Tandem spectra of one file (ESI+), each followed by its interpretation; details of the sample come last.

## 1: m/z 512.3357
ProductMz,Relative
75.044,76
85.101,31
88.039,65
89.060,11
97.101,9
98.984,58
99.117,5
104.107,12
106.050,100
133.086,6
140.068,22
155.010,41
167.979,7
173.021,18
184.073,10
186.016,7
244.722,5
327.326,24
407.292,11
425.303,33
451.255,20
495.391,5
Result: Tentative formulas, best first: C24H51NO8P+ (85% of fragment height). Top candidate: [M+H]+ of C24H50NO8P. If C24H51NO8P+: peaks explained: 425.303 C21H46O6P+, 407.292 C21H44O5P+, 327.326 C21H43O2+, 186.016 C3H9NO6P+, 184.073 C5H15NO4P+, 173.021 C3H10O6P+, 155.010 C3H8O5P+, 133.086 C6H13O3+, 106.050 C3H8NO3+, 104.107 C5H14NO+, 99.117 C7H15+, 98.984 H4O4P+, 97.101 C7H13+, 89.060 C4H9O2+, 88.039 C3H6NO2+, 85.101 C6H13+, 75.044 C3H7O2+. tR 328 s.

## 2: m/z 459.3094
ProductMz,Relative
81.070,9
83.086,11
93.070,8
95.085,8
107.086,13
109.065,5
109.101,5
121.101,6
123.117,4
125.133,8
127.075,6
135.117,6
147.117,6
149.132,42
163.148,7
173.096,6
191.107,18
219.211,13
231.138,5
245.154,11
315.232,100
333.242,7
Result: [M+H]+ of C28H42O5; a weak lead is Chaxine B, CC(C)C(C)C=CC(C)C1CCC2C(=CC(=O)OC3(C)CCC(O)CC3=O)C(=O)CCC21C or something close to it. Likely class: Prenol lipids. (p = 0.50). tR 405 s.
Peak formulas, by exact mass: 333.242 C21H33O3+ | 315.232 C21H31O2+ | 245.154 C16H21O2+ | 231.138 C15H19O2+ | 219.211 C16H27+ | 191.107 C12H15O2+ | 173.096 C12H13O+ | 163.148 C12H19+ | 149.132 C11H17+ | 147.117 C11H15+ | 135.117 C10H15+ | 127.075 C7H11O2+ | 125.133 C9H17+ | 121.101 C9H13+ | 109.101 C8H13+ | 109.065 C7H9O+ | 107.086 C8H11+ | 95.085 C7H11+ | 93.070 C7H9+ | 83.086 C6H11+ | 81.070 C6H9+
Ranked candidates for C28H42O5 [M+H]+: 41% Chaxine B, CC(C)C(C)C=CC(C)C1CCC2C(=CC(=O)OC3(C)CCC(O)CC3=O)C(=O)CCC21C | 16% CC(C)C(C)C=CC(C)C1CCC2C(=CC(=O)OC3CCC(C)(O)C(=O)C3)C(=O)CCC21C | 43% none of these

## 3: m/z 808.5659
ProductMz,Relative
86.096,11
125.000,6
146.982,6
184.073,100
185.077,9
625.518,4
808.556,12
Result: [M+H]+ of C42H82NO11P; a weak lead is CCCCCCCCCCCCCCCC(=O)OCC(COP(=O)([O-])OCC[N+](C)(C)C)OC(=O)CCCCCCCC1OOC(CCCCCCCC)O1 or something close to it. Likely class: Glycerophospholipids. (p = 0.52). tR 556 s.
Peak formulas, by exact mass: 184.073 C5H15NO4P+ | 125.000 C2H6O4P+ | 86.096 C5H12N+

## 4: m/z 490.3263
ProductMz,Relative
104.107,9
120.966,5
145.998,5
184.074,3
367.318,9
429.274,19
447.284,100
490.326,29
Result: Probably LPE O-18:0, C23H50NO6P, as [M+Na]+. (p = 0.82). tR 338 s.
Peak formulas, by exact mass: 490.326 C23H50NNaO6P+ (precursor) | 447.284 C21H45NaO6P+ loss of C2H5N | 429.274 C21H43NaO5P+ loss of C2H7NO | 367.318 C21H44NaO3+ | 145.998 C2H6NNaO3P+ | 104.107 C5H14NO+

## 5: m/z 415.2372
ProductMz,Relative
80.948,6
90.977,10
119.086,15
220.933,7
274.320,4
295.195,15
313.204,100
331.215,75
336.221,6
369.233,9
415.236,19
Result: Tentative formulas, best first: C19H35N4O4S+ (76% of fragment height). By mass alone: 119.086 C9H11+. tR 405 s.

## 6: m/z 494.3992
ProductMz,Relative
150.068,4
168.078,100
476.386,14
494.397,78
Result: Tentative composition C26H57NO5P+. (p = 0.84). tR 346 s.
Peak formulas, by exact mass: 494.397 C26H57NO5P+ (precursor) | 476.386 C26H55NO4P+ loss of H2O | 168.078 C5H15NO3P+

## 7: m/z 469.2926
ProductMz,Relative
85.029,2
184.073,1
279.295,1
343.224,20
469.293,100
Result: Tentative composition C27H42NaO5+. This ion alone may not settle the call. (p = 0.74). tR 407 s.
Peak formulas, by exact mass: 469.293 C27H42NaO5+ (precursor) | 343.224 C20H32NaO3+ | 85.029 C4H5O2+

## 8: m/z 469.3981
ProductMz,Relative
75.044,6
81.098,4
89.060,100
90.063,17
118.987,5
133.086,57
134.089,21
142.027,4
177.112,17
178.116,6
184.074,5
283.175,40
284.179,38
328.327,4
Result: By mass alone: 133.086 C6H13O3+, 89.060 C4H9O2+, 75.044 C3H7O2+. Possible markers: 133.086 (polyethylene glycol unit), 89.060 (polyethylene glycol unit). tR 341 s.

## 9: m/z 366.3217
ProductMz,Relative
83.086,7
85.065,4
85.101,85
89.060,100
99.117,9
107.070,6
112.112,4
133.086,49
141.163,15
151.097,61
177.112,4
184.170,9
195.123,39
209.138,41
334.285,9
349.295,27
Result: C19H44NO5+; most likely C19H40O5 as [M+NH4]+. No structure assigned. Likely class: Organooxygen compounds. This scan alone may not settle the call. (p = 0.83). tR 322 s.
Peak formulas, by exact mass: 349.295 C19H41O5+ loss of NH3 | 209.138 C9H21O5+ | 195.123 C8H19O5+ | 184.170 C11H22NO+ | 151.097 C6H15O4+ | 141.163 C10H21+ | 107.070 C4H11O3+ | 99.117 C7H15+ | 85.101 C6H13+ | 83.086 C6H11+

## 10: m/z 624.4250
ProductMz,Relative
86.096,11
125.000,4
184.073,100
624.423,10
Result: A weak lead: PC 23:0;O, C31H62NO9P, [M+H]+. This ion alone may not settle the call. (p = 0.50). tR 359 s.
Peak formulas, by exact mass: 624.423 C31H63NO9P+ (precursor) | 184.073 C5H15NO4P+ | 125.000 C2H6O4P+ | 86.096 C5H12N+

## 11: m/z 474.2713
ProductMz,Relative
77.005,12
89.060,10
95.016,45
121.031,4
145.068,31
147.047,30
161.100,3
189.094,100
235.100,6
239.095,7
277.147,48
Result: Tentative formulas, best first: C24H44NO4S2+ (93% of fragment height). By mass alone: 89.060 C4H9O2+. tR 363 s.

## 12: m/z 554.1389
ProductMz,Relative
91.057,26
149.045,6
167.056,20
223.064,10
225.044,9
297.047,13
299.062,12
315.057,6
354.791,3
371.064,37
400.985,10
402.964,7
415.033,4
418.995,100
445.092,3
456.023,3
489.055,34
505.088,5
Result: Reads as siloxane background ion. (p = 0.95). tR 524 s.

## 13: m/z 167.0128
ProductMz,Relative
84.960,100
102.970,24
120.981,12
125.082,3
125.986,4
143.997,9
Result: Reads as inorganic or metal-containing ion. (p = 0.80). tR 363 s.

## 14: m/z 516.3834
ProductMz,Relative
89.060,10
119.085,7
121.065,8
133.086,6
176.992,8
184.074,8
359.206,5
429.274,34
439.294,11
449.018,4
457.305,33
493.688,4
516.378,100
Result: By mass alone: 133.086 C6H13O3+, 121.065 C8H9O+, 119.085 C9H11+, 89.060 C4H9O2+. Possible markers: 133.086 (polyethylene glycol unit), 89.060 (polyethylene glycol unit). tR 347 s.

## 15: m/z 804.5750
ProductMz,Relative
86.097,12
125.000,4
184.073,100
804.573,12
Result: Tentative composition C43H83NO10P+. (p = 0.63). tR 487 s.
Peak formulas, by exact mass: 804.573 C43H83NO10P+ (precursor) | 184.073 C5H15NO4P+ | 86.097 C5H12N+

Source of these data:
Source: Tunicata
Instrument: Q Exactive
Preparation in this study: Frozen tunicate tissue extracted with dichloromethane-methanol (2:1); reverse phase C18 LC, ESI positive, Q Exactive.
Sample: material: tunicate tissue; strain: Didemnum sp 006 RSA SPN Brightorangecrust; method: C18 reverse phase, ESI positive, Q Exactive; extract: dichloromethane-methanol (2:1)
Data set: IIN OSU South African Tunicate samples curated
